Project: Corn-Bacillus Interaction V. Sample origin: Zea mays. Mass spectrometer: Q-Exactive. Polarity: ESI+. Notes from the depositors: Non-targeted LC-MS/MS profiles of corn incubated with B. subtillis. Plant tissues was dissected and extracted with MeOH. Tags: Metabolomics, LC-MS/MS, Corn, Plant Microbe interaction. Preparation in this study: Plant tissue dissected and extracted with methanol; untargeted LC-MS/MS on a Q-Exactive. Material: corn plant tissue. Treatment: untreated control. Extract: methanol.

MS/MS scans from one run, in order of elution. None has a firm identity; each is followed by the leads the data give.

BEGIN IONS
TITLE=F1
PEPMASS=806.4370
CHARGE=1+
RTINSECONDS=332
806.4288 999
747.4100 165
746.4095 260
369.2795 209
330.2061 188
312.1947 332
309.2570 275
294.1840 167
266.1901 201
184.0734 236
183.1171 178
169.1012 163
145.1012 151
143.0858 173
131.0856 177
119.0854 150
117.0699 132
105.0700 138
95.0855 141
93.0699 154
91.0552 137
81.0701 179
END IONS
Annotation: Low-mass fragments fit 169.1012 C13H13+, 145.1012 C11H13+, 143.0858 C11H11+, 131.0856 C10H11+, 119.0854 C9H11+, 117.0699 C9H9+, 105.0700 C8H9+, 95.0855 C7H11+, 93.0699 C7H9+, 91.0552 C7H7+, 81.0701 C6H9+. No formula scored well. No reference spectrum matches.

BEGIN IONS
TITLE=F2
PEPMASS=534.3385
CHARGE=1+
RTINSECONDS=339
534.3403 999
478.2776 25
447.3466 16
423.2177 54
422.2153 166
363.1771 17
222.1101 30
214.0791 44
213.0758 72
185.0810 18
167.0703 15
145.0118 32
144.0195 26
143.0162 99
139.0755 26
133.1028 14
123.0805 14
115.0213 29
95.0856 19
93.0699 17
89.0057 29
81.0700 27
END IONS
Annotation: Precursor loses C4H8 to 478.2776. Low-mass fragments fit 95.0856 C7H11+, 93.0699 C7H9+, 81.0700 C6H9+. No formula scored well. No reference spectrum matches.

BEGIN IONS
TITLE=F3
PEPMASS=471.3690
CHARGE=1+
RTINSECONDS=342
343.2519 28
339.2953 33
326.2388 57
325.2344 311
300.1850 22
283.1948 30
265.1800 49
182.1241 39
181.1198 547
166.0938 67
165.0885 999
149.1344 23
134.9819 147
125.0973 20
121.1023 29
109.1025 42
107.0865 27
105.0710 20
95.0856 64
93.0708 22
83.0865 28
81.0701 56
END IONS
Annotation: Low-mass fragments fit 95.0856 C7H11+, 81.0701 C6H9+. No formula scored well. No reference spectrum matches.

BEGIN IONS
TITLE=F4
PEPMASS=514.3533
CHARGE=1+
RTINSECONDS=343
447.3486 159 C28H47O4+ loss of C3HNO
351.1802 260
295.1166 150
282.1740 135
264.1632 206
239.0550 444
236.1644 216 C14H22NO2+
221.0447 235 C11H9O5+
219.1747 274 C15H23O+
213.0759 191 C10H13O5+
211.0605 199 C10H11O5+
205.1225 642 C13H17O2+
195.0652 134 C10H11O4+
193.0859 137 C11H13O3+
193.0496 182 C10H9O4+
149.0598 999 C9H9O2+
143.0162 289
107.0492 405 C7H7O+
95.0856 177 C7H11+
93.0700 130 C7H9+
89.0057 129
81.0701 173 C6H9+
END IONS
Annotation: The ion is C31H48NO5+. A better scan would help confirm this.

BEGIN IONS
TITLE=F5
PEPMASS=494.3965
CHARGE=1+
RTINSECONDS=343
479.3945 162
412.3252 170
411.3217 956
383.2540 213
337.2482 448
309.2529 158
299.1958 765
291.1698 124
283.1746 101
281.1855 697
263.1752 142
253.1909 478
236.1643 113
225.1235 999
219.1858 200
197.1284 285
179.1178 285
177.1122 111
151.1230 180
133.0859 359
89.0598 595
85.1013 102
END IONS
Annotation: Low-mass fragments fit 151.1230 C9H15N2+, 89.0598 C4H9O2+, 85.1013 C6H13+. No formula scored well. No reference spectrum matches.

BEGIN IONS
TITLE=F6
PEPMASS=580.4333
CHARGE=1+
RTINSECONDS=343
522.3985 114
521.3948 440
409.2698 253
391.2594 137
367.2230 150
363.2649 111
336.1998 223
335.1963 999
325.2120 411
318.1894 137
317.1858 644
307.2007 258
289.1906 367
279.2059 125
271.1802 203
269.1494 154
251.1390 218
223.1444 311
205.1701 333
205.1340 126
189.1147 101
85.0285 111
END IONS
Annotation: Low-mass fragments fit 85.0285 C4H5O2+. Ranked ion formulas (unconfirmed): C32H58N3O6+ (score 0.09, explains 92%). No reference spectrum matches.

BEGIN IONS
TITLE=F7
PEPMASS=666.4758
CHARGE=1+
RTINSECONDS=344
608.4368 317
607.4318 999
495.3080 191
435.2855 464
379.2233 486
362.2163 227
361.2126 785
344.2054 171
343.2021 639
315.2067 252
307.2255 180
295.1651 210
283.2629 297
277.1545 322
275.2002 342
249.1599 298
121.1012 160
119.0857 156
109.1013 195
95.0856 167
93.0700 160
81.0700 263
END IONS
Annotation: Low-mass fragments fit 121.1012 C9H13+, 119.0857 C9H11+, 109.1013 C8H13+, 95.0856 C7H11+, 93.0700 C7H9+, 81.0700 C6H9+. No formula scored well. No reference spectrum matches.

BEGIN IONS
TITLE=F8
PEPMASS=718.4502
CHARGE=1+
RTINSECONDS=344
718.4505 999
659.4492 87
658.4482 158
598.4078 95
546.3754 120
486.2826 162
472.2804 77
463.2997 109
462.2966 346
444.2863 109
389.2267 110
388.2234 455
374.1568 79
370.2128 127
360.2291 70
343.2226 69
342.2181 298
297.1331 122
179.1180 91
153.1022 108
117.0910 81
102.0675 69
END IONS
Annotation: No formula scored well. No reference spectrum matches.
